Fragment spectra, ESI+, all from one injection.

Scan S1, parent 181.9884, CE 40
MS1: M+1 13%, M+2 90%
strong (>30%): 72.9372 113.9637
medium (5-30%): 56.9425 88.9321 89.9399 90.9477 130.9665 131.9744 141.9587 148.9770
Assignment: Reads as inorganic or metal-containing ion. (p = 0.80). Elutes at 438 s.

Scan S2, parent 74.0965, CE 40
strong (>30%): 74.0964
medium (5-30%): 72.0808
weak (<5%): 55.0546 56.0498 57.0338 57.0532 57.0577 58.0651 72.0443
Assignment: The ion is C4H12N+. The spectrum may be mixed. Elutes at 438 s.

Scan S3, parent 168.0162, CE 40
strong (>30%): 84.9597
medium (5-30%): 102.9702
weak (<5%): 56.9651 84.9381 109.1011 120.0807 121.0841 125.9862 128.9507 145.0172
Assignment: Reads as inorganic or metal-containing ion. (p = 0.80) The spectrum may be mixed. Elutes at 438 s.

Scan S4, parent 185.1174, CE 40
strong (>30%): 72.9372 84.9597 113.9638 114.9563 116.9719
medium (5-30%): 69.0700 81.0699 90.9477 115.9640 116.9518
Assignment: Tentative composition C10H17O3+. This spectrum alone may not be enough to confirm it. Much of the strong signal is not assigned to this ion. The spectrum may be mixed. Elutes at 439 s.

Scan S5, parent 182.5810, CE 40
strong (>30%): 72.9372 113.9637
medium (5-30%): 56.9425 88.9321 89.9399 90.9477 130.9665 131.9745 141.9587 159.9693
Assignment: Reads as inorganic or metal-containing ion. (p = 0.65) The spectrum may be mixed. Elutes at 440 s.

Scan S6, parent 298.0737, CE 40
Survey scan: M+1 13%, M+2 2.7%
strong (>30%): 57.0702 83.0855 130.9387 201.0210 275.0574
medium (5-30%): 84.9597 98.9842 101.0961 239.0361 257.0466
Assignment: Low-mass fragments fit 101.0961 C6H13O+, 83.0855 C6H11+, 57.0702 C4H9+. Elutes at 440 s.

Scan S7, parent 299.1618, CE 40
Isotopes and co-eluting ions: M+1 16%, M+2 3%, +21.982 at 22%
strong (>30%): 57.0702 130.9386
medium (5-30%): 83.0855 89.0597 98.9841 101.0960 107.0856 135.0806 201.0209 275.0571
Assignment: [M+H]+ of C12H27O6P; best candidate, uncertain: Bis(2-butoxyethyl) hydrogen phosphate, CCCCOCCOP(=O)(O)OCCOCCCC. (p = 0.60). Elutes at 441 s.
Assigned peaks: 135.0806 C9H11O+; 107.0856 C8H11+; 101.0960 C6H13O+; 98.9841 H4O4P+; 89.0597 C4H9O2+; 83.0855 C6H11+; 57.0702 C4H9+
Structure candidates for C12H27O6P [M+H]+, most likely first: Bis(2-butoxyethyl) hydrogen phosphate, CCCCOCCOP(=O)(O)OCCOCCCC (0.60); other (0.40)

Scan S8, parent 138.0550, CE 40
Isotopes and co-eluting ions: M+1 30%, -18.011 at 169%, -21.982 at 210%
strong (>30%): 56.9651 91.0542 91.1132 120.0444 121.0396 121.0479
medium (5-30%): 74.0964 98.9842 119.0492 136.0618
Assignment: Mass differences fit H2O to 120.0444. Low-mass fragments fit 91.0542 C7H7+. Elutes at 441 s.

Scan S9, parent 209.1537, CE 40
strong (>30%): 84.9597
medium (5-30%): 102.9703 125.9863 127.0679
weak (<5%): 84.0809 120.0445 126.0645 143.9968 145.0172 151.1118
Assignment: Tentative composition C13H21O2+. This spectrum alone may not be enough to confirm it. Much of the strong signal is not assigned to this ion. The spectrum may be mixed. Elutes at 441 s.

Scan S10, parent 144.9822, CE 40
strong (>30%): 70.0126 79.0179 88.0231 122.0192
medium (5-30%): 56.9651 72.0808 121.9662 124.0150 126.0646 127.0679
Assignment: Unknown. The spectrum may be mixed. Elutes at 442 s.

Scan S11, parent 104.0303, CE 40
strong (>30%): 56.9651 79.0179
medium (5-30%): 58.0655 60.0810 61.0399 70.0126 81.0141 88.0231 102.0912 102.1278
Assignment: No annotation. The spectrum may be mixed. Elutes at 442 s.

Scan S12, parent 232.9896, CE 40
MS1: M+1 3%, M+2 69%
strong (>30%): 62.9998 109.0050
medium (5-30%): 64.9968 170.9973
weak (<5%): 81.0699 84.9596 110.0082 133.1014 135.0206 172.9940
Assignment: Tentative composition C6H12Cl2O3P+. (p = 0.54). Elutes at 443 s.
Structure candidates for C6H11Cl2O3P [M+H]+, most likely first: 1-chloro-2-[2-chloroethoxy(ethenyl)phosphoryl]oxyethane, C=CP(=O)(OCCCl)OCCCl (0.35); other (0.65)

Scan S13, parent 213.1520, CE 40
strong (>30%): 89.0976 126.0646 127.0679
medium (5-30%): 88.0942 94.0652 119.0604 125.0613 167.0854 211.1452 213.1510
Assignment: No confident match or formula. Elutes at 444 s.

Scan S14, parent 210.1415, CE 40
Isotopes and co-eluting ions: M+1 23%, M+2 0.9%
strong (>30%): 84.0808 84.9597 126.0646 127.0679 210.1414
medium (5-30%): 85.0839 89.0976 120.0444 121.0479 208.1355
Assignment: Not annotated. Elutes at 444 s.

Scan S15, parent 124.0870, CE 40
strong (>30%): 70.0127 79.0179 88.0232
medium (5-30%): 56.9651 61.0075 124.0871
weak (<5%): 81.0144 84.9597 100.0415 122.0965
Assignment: Tentative composition C6H10N3+. This spectrum alone may not be enough to confirm it. Much of the strong signal is not assigned to this ion. The spectrum may be mixed. Elutes at 446 s.

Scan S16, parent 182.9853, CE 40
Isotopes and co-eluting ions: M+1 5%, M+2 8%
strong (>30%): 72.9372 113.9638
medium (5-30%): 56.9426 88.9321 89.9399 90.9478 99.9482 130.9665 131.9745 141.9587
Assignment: Reads as inorganic or metal-containing ion. (p = 0.80). Elutes at 446 s.

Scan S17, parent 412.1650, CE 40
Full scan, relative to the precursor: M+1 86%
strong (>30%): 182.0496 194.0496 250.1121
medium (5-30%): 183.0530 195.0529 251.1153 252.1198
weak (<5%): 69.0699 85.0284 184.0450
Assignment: Mass differences fit C6H10O5 to 250.1121. Elutes at 447 s.

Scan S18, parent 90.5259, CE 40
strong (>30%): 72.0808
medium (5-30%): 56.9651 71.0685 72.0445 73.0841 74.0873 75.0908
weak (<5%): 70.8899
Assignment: No annotation. The spectrum may be mixed. Elutes at 447 s.

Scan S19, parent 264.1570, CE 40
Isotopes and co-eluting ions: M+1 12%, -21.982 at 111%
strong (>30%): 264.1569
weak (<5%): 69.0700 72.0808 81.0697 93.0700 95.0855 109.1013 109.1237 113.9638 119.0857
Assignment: The ion is C13H23NNaO3+. This ion alone may not settle the call. (p = 0.97). Elutes at 447 s.
Assigned peaks: 264.1569 precursor; 119.0857 C9H11+; 109.1013 C8H13+; 95.0855 C7H11+; 93.0700 C7H9+; 81.0697 C6H9+; 72.0808 C4H10N+; 69.0700 C5H9+

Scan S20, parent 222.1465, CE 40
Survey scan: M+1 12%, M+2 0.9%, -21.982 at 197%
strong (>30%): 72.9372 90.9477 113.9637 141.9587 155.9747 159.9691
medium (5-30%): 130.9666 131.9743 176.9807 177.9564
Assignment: The ion is C11H21NNaO2+. This ion alone may not settle the call. Much of the strong signal is not assigned to this ion. Elutes at 448 s.

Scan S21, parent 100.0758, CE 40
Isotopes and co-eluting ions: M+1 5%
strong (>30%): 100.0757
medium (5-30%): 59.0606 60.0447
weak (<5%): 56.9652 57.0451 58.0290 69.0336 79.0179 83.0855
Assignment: The ion is C5H10NO+. Elutes at 448 s.

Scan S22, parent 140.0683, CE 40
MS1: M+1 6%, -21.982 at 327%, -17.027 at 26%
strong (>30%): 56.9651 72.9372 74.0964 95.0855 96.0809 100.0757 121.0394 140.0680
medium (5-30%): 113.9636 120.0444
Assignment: The ion is C5H11NNaO2+. This ion alone may not settle the call. Much of the strong signal is not assigned to this ion. Elutes at 448 s.

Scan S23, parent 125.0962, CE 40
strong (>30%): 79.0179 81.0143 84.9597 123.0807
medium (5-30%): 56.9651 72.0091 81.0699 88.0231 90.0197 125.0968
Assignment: Likely formula C8H12O ([M+H]+, ion C8H13O+). Much of the strong signal is not assigned to this ion. The spectrum may be mixed. Elutes at 448 s.

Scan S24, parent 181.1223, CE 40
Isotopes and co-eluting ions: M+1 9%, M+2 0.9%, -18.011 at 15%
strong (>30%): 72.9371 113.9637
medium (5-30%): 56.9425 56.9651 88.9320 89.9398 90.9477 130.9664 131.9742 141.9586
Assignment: The ion is C11H17O2+. Possibly formed in the source. Much of the strong signal is not assigned to this ion. Elutes at 449 s.

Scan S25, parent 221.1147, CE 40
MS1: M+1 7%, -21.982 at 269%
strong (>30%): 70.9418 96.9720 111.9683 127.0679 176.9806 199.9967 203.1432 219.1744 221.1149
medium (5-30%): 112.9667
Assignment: The ion is C11H18NaO3+. This ion alone may not settle the call. Much of the strong signal is not assigned to this ion. Elutes at 449 s.

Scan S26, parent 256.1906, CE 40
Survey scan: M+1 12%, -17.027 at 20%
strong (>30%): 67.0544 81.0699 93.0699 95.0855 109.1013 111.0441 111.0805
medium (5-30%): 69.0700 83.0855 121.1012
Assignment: Tentative composition C14H26NO3+. This spectrum alone may not be enough to confirm it. (p = 0.71). Elutes at 449 s.
Assigned peaks: 121.1012 C9H13+; 111.0805 C7H11O+; 111.0441 C6H7O2+; 109.1013 C8H13+; 95.0855 C7H11+; 93.0699 C7H9+; 83.0855 C6H11+; 81.0699 C6H9+; 69.0700 C5H9+; 67.0544 C5H7+

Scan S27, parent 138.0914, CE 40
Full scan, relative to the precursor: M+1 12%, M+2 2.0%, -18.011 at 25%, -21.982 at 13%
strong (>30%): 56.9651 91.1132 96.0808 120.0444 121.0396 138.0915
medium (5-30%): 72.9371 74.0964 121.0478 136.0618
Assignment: Tentative composition C8H12NO+. Much of the strong signal is not assigned to this ion. Elutes at 449 s.

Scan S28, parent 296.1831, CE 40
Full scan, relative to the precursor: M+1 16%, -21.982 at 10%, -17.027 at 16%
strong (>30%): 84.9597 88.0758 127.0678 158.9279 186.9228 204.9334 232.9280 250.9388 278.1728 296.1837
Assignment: Mass differences fit H2O to 278.1728. Low-mass fragments fit 88.0758 C4H10NO+. Elutes at 450 s.

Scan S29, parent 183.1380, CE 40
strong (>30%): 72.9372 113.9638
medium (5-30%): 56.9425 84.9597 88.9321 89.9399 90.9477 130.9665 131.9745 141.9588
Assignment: The ion is C11H19O2+. This ion alone may not settle the call. Much of the strong signal is not assigned to this ion. The spectrum may be mixed. Elutes at 450 s.

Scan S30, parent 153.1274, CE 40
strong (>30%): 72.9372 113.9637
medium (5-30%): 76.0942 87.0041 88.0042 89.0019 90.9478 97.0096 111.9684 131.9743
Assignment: Tentative composition C10H17O+. Much of the strong signal is not assigned to this ion. The spectrum may be mixed. Elutes at 450 s.

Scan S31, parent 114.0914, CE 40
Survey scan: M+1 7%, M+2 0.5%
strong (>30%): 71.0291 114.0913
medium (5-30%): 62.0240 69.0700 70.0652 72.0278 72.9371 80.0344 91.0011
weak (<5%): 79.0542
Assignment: Likely formula C6H11NO ([M+H]+, ion C6H12NO+). Elutes at 450 s.

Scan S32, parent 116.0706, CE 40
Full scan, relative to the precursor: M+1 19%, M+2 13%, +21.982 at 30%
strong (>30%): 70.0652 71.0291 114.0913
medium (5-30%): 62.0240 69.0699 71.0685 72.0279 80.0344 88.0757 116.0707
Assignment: Mass differences fit CH2O2 to 70.0652. Low-mass fragments fit 88.0757 C4H10NO+, 70.0652 C4H8N+, 69.0699 C5H9+. Elutes at 451 s.

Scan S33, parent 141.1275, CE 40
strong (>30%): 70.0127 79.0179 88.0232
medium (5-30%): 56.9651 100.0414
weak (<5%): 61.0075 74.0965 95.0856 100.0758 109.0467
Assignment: Likely formula C9H16O ([M+H]+, ion C9H17O+). Much of the strong signal is not assigned to this ion. The spectrum may be mixed. Elutes at 452 s.

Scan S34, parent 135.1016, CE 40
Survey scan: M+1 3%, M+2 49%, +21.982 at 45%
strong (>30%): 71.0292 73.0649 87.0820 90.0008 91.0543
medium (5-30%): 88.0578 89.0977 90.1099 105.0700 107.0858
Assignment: Likely formula C6H14O3 ([M+H]+, ion C6H15O3+). Much of the strong signal is not assigned to this ion. Elutes at 452 s.

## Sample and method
Source: Caenorhabditis elegans
Sample metadata: method: positive mode; extract: Unfractionated; treatment: heat shock
Dataset: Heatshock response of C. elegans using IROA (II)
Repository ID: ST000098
